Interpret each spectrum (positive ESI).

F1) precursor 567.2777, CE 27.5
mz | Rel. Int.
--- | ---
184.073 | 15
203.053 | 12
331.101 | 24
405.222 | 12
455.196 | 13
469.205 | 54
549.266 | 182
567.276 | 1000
Likely formula C27H44O11 ([M+Na]+, ion C27H44NaO11+).

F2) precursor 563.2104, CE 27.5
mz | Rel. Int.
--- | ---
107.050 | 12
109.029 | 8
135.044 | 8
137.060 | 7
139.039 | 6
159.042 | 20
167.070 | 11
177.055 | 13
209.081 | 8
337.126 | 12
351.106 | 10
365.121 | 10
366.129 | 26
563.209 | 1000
Low-mass fragments fit 139.039 C7H7O3+, 137.060 C8H9O2+, 109.029 C6H5O2+, 107.050 C7H7O+. No formula scored well. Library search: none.

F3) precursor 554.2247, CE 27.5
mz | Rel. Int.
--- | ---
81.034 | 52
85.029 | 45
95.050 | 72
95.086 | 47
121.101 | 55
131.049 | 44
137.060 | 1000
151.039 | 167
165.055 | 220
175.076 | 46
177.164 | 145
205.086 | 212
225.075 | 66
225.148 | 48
Low-mass fragments fit 121.101 C9H13+, 95.050 C6H7O+. Ranked ion formulas (unconfirmed): C26H36NO12+ (score 0.21, explains 89%). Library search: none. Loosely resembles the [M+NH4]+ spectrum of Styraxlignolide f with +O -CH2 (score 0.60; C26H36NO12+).

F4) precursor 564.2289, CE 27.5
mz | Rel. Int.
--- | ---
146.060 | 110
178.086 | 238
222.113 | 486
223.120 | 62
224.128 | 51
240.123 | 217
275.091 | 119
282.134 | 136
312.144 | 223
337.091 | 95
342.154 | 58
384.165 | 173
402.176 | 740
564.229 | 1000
Ion formula probably C24H38NO14+.
Annotated peaks: 564.229: C24H38NO14+ precursor | 402.176: C18H28NO9+ (loss of C6H10O5) | 384.165: C18H26NO8+ (loss of C6H12O6) | 312.144: C15H22NO6+ | 282.134: C14H20NO5+ | 275.091: C15H15O5+ | 240.123: C12H18NO4+ | 224.128: C12H18NO3+ | 222.113: C12H16NO3+ | 178.086: C10H12NO2+ | 146.060: C9H8NO+

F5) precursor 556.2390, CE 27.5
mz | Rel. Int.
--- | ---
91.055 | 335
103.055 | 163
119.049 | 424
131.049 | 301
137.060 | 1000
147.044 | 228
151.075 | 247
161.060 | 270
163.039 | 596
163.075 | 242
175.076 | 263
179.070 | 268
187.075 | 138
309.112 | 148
[M+NH4]+ of C26H34O12; a weak lead is COc1cc(C(OC2OC(CO)C(O)C(O)C2O)C(CO)Oc2ccc(C=CCO)cc2OC)ccc1O or something close to it.
Annotated peaks: 187.075: C12H11O2+ | 179.070: C10H11O3+ | 175.076: C11H11O2+ | 163.075: C10H11O2+ | 163.039: C9H7O3+ | 161.060: C10H9O2+ | 151.075: C9H11O2+ | 147.044: C9H7O2+ | 137.060: C8H9O2+ | 131.049: C9H7O+ | 119.049: C8H7O+ | 103.055: C8H7+ | 91.055: C7H7+
Ranked candidates for C26H34O12 [M+NH4]+: 0.30 Citrusin A, COc1cc(C=CCO)ccc1OC(CO)C(O)c1ccc(OC2OC(CO)C(O)C(O)C2O)c(OC)c1 | 0.13 COc1ccc(C(OC2OC(CO)C(O)C(O)C2O)C(CO)Oc2ccc(C=CCO)cc2OC)cc1O | 0.11 COc1cc(C(OC2OC(CO)C(O)C(O)C2O)C(CO)Oc2ccc(C=CCO)cc2OC)ccc1O | 0.07 COc1cc(C(O)C(CO)Oc2ccc(C=CCOC3OC(CO)C(O)C(O)C3O)cc2OC)ccc1O | 0.07 COc1cc(C(O)C(COC2OC(CO)C(O)C(O)C2O)Oc2ccc(C=CCO)cc2OC)ccc1O | 0.32 other

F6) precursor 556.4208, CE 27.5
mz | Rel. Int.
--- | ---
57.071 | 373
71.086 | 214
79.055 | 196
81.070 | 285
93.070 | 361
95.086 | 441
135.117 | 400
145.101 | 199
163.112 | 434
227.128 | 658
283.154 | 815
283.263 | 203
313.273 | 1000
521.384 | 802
Likely formula C31H54O7 ([M+NH4]+, ion C31H58NO7+). Class: Glycerolipids.
Annotated peaks: 521.384: C31H53O6+ (loss of H2O + NH3) | 283.263: C18H35O2+ | 283.154: C15H23O5+ | 227.128: C12H19O4+ | 163.112: C11H15O+ | 145.101: C11H13+ | 135.117: C10H15+ | 95.086: C7H11+ | 93.070: C7H9+ | 81.070: C6H9+ | 79.055: C6H7+ | 71.086: C5H11+ | 57.071: C4H9+

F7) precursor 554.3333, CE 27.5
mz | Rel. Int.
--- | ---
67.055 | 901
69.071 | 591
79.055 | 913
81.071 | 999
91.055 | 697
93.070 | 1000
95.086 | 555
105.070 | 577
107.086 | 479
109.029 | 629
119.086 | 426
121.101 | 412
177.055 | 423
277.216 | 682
Low-mass fragments fit 121.101 C9H13+, 119.086 C9H11+, 109.029 C6H5O2+, 107.086 C8H11+, 105.070 C8H9+, 95.086 C7H11+, 93.070 C7H9+, 91.055 C7H7+. Possible markers: 91.055 (benzyl or tropylium). No formula scored well. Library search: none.

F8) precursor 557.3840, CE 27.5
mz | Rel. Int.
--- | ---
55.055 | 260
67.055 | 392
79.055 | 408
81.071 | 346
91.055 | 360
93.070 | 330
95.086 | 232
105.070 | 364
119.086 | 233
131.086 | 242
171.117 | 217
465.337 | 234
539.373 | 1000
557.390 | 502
Low-mass fragments fit 171.117 C13H15+, 131.086 C10H11+, 119.086 C9H11+, 105.070 C8H9+, 93.070 C7H9+, 91.055 C7H7+, 81.071 C6H9+. Possible markers: 91.055 (benzyl or tropylium). No formula scored well. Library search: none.

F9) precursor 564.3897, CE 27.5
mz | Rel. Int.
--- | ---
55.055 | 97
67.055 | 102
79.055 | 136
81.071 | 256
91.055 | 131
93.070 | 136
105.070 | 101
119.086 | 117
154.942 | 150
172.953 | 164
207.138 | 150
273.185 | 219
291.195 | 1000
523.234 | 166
Ion formula probably C32H54NO7+.
Annotated peaks: 291.195: C18H27O3+ | 273.185: C18H25O2+ | 207.138: C13H19O2+ | 119.086: C9H11+ | 105.070: C8H9+ | 93.070: C7H9+ | 91.055: C7H7+ | 81.071: C6H9+ | 79.055: C6H7+ | 67.055: C5H7+ | 55.055: C4H7+

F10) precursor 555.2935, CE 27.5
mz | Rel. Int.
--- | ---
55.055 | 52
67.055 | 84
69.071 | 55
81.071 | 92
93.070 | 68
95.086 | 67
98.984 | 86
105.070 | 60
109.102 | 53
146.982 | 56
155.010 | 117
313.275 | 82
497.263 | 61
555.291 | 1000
Ion formula probably C30H44NaO8+.
Annotated peaks: 555.291: C30H44NaO8+ precursor | 313.275: C19H37O3+ | 109.102: C8H13+ | 105.070: C8H9+ | 95.086: C7H11+ | 93.070: C7H9+ | 81.071: C6H9+ | 69.071: C5H9+ | 67.055: C5H7+ | 55.055: C4H7+

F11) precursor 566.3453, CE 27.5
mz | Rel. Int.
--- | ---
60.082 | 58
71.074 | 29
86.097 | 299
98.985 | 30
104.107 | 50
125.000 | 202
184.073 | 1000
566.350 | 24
Tentatively the lipid PC 19:1;O (C27H52NO9P, [M+H]+).
Annotated peaks: 566.350: C27H53NO9P+ precursor | 184.073: C5H15NO4P+ | 125.000: C2H6O4P+ | 104.107: C5H14NO+ | 86.097: C5H12N+ | 60.082: C3H10N+

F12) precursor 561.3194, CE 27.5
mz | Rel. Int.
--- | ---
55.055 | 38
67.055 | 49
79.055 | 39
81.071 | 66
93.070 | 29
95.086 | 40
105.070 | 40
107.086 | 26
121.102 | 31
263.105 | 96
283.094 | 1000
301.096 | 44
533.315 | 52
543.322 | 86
Ion formula probably C33H46NaO6+.
Annotated peaks: 283.094: C15H16NaO4+ | 263.105: C16H16NaO2+ | 105.070: C8H9+ | 95.086: C7H11+ | 81.071: C6H9+ | 67.055: C5H7+

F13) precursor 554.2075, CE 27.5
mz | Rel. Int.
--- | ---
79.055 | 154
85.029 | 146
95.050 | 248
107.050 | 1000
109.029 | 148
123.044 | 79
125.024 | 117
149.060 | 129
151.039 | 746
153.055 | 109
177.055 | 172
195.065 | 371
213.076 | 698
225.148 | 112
Likely formula C22H32O15 ([M+NH4]+, ion C22H36NO15+).
Annotated peaks: 225.148: C13H21O3+ | 213.076: C10H13O5+ | 195.065: C10H11O4+ | 177.055: C10H9O3+ | 153.055: C8H9O3+ | 151.039: C8H7O3+ | 149.060: C9H9O2+ | 125.024: C6H5O3+ | 123.044: C7H7O2+ | 109.029: C6H5O2+ | 107.050: C7H7O+ | 95.050: C6H7O+ | 85.029: C4H5O2+ | 79.055: C6H7+

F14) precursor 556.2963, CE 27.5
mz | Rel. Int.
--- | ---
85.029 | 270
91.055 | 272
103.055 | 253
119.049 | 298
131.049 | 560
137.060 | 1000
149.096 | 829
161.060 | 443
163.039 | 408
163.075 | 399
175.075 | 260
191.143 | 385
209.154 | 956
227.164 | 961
Likely formula C24H42O13 ([M+NH4]+, ion C24H46NO13+).
Annotated peaks: 227.164: C13H23O3+ | 209.154: C13H21O2+ | 191.143: C13H19O+ | 175.075: C11H11O2+ | 163.075: C10H11O2+ | 163.039: C9H7O3+ | 161.060: C10H9O2+ | 149.096: C10H13O+ | 137.060: C8H9O2+ | 131.049: C9H7O+ | 119.049: C8H7O+ | 103.055: C8H7+ | 91.055: C7H7+ | 85.029: C4H5O2+

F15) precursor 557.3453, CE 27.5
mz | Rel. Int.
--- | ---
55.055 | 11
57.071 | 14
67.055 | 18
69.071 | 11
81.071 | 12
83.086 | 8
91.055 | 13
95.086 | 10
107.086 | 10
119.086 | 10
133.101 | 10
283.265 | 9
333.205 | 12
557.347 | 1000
Ion formula probably C31H50NaO7+.
Annotated peaks: 557.347: C31H50NaO7+ precursor | 333.205: C18H30NaO4+ | 133.101: C10H13+ | 119.086: C9H11+ | 107.086: C8H11+ | 95.086: C7H11+ | 91.055: C7H7+ | 83.086: C6H11+ | 81.071: C6H9+ | 69.071: C5H9+ | 67.055: C5H7+ | 57.071: C4H9+ | 55.055: C4H7+

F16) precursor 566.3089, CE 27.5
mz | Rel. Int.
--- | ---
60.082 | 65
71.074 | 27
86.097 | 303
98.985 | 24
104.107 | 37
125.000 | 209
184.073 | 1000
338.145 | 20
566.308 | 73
Ranked ion formulas (unconfirmed): C26H49NO10P+ (score 0.51, explains 81%); C31H45NNaO7+ (score 0.42, explains 76%). Under C26H49NO10P+: assigned ions: 184.073 C5H15NO4P+, 125.000 C2H6O4P+, 86.097 C5H12N+, 60.082 C3H10N+. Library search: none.

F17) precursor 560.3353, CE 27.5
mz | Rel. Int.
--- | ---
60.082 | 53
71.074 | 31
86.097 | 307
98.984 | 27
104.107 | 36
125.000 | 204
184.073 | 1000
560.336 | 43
Likely formula C28H50NO8P ([M+H]+, ion C28H51NO8P+). Class: Glycerophospholipids.
Annotated peaks: 560.336: C28H51NO8P+ precursor | 184.073: C5H15NO4P+ | 125.000: C2H6O4P+ | 86.097: C5H12N+ | 60.082: C3H10N+

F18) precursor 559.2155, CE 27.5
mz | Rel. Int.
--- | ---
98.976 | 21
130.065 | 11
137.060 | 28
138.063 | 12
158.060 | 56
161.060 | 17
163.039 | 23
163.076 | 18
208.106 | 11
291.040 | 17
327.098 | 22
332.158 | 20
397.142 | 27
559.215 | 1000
Low-mass fragments fit 158.060 C10H8NO+, 130.065 C9H8N+. Possible markers: 130.065 (indole methylene). No formula scored well. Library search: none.

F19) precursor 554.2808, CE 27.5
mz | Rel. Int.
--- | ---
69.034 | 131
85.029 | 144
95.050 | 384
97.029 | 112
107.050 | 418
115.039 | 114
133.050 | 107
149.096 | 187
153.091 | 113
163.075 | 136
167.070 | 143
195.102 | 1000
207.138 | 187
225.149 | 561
Likely formula C24H40O13 ([M+NH4]+, ion C24H44NO13+).
Annotated peaks: 225.149: C13H21O3+ | 207.138: C13H19O2+ | 195.102: C11H15O3+ | 167.070: C9H11O3+ | 163.075: C10H11O2+ | 153.091: C9H13O2+ | 149.096: C10H13O+ | 133.050: C5H9O4+ | 115.039: C5H7O3+ | 107.050: C7H7O+ | 97.029: C5H5O2+ | 95.050: C6H7O+ | 85.029: C4H5O2+ | 69.034: C4H5O+

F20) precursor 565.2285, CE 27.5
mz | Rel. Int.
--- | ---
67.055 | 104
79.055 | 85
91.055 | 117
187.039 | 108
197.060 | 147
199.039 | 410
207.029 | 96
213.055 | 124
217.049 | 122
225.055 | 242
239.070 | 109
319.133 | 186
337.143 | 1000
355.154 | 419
Ion formula probably C28H37O12+.
Annotated peaks: 355.154: C21H23O5+ | 337.143: C21H21O4+ | 239.070: C15H11O3+ | 225.055: C14H9O3+ | 217.049: C12H9O4+ | 213.055: C13H9O3+ | 207.029: C10H7O5+ | 199.039: C12H7O3+ | 197.060: C13H9O2+ | 187.039: C11H7O3+ | 91.055: C7H7+ | 79.055: C6H7+ | 67.055: C5H7+

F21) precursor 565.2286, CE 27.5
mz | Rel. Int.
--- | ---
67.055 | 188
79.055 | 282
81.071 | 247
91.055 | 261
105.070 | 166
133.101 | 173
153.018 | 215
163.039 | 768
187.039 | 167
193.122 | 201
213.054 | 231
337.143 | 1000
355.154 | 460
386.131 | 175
Ion formula probably C28H37O12+.
Annotated peaks: 355.154: C21H23O5+ | 337.143: C21H21O4+ | 213.054: C13H9O3+ | 193.122: C12H17O2+ | 187.039: C11H7O3+ | 163.039: C9H7O3+ | 153.018: C7H5O4+ | 133.101: C10H13+ | 105.070: C8H9+ | 91.055: C7H7+ | 81.071: C6H9+ | 79.055: C6H7+ | 67.055: C5H7+

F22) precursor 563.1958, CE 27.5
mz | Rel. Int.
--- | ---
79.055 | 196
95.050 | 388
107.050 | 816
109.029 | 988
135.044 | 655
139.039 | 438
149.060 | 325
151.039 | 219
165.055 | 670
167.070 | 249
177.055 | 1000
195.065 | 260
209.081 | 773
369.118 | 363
Likely formula C24H34O15 ([M+H]+, ion C24H35O15+).
Annotated peaks: 369.118: C17H21O9+ (loss of C7H14O6) | 209.081: C11H13O4+ | 195.065: C10H11O4+ | 177.055: C10H9O3+ | 167.070: C9H11O3+ | 165.055: C9H9O3+ | 151.039: C8H7O3+ | 149.060: C9H9O2+ | 139.039: C7H7O3+ | 135.044: C8H7O2+ | 109.029: C6H5O2+ | 107.050: C7H7O+ | 95.050: C6H7O+ | 79.055: C6H7+

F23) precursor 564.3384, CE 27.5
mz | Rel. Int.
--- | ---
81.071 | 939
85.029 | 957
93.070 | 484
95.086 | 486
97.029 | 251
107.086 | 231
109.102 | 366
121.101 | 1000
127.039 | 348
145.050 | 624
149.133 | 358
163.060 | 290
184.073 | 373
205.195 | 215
Low-mass fragments fit 163.060 C6H11O5+, 149.133 C11H17+, 145.050 C6H9O4+, 127.039 C6H7O3+, 121.101 C9H13+, 109.102 C8H13+, 107.086 C8H11+, 97.029 C5H5O2+, 95.086 C7H11+, 93.070 C7H9+. Possible markers: 163.060 (hexose oxonium). No formula scored well. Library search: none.

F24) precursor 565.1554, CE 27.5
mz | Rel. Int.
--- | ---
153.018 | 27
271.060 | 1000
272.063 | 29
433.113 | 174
Likely formula C26H28O14 ([M+H]+, ion C26H29O14+). Class: Flavonoids.
Annotated peaks: 433.113: C21H21O10+ (loss of C5H8O4) | 271.060: C15H11O5+
Ranked candidates for C26H28O14 [M+H]+: 0.30 Apiin, O=c1cc(-c2ccc(O)cc2)oc2cc(OC3OC(CO)C(O)C(O)C3OC3OCC(O)(CO)C3O)cc(O)c12 | 0.70 other

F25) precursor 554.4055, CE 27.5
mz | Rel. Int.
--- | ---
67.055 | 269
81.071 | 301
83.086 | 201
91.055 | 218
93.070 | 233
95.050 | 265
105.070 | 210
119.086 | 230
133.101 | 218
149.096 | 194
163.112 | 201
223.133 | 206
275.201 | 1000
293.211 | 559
Ion formula probably C31H56NO7+.
Annotated peaks: 275.201: C18H27O2+ | 223.133: C13H19O3+ | 163.112: C11H15O+ | 149.096: C10H13O+ | 133.101: C10H13+ | 119.086: C9H11+ | 105.070: C8H9+ | 95.050: C6H7O+ | 93.070: C7H9+ | 91.055: C7H7+ | 83.086: C6H11+ | 81.071: C6H9+ | 67.055: C5H7+

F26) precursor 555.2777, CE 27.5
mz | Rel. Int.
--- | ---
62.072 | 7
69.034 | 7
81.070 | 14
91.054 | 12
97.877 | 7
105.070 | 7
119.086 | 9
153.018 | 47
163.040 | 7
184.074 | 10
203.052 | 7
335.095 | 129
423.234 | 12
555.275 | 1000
Low-mass fragments fit 153.018 C7H5O4+, 119.086 C9H11+, 105.070 C8H9+, 91.054 C7H7+, 81.070 C6H9+, 69.034 C4H5O+. No formula scored well. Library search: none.

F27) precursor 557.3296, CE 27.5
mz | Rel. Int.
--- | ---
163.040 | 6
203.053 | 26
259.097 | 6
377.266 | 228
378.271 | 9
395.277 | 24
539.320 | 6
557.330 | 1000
Ion formula probably C27H50NaO10+.
Annotated peaks: 557.330: C27H50NaO10+ precursor | 395.277: C21H40NaO5+ (loss of C6H10O5) | 377.266: C21H38NaO4+ (loss of C6H12O6) | 203.053: C6H12NaO6+

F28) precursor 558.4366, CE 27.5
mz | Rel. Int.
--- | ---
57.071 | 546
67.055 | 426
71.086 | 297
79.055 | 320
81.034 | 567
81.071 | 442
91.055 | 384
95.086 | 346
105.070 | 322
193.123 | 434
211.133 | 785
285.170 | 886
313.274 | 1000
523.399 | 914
Ion formula probably C31H60NO7+.
Annotated peaks: 523.399: C31H55O6+ (loss of H2O + NH3) | 313.274: C19H37O3+ | 285.170: C15H25O5+ | 211.133: C12H19O3+ | 193.123: C12H17O2+ | 105.070: C8H9+ | 95.086: C7H11+ | 91.055: C7H7+ | 81.071: C6H9+ | 81.034: C5H5O+ | 79.055: C6H7+ | 71.086: C5H11+ | 67.055: C5H7+ | 57.071: C4H9+

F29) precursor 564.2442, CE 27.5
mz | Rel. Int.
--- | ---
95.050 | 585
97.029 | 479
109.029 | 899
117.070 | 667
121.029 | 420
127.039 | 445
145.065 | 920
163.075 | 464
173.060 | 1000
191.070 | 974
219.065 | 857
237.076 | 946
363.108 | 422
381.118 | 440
Ion formula probably C28H38NO11+.
Annotated peaks: 381.118: C18H21O9+ (loss of C10H17NO2) | 363.108: C18H19O8+ | 237.076: C12H13O5+ | 219.065: C12H11O4+ | 191.070: C11H11O3+ | 173.060: C11H9O2+ | 163.075: C10H11O2+ | 145.065: C10H9O+ | 127.039: C6H7O3+ | 121.029: C7H5O2+ | 117.070: C9H9+ | 109.029: C6H5O2+ | 97.029: C5H5O2+ | 95.050: C6H7O+
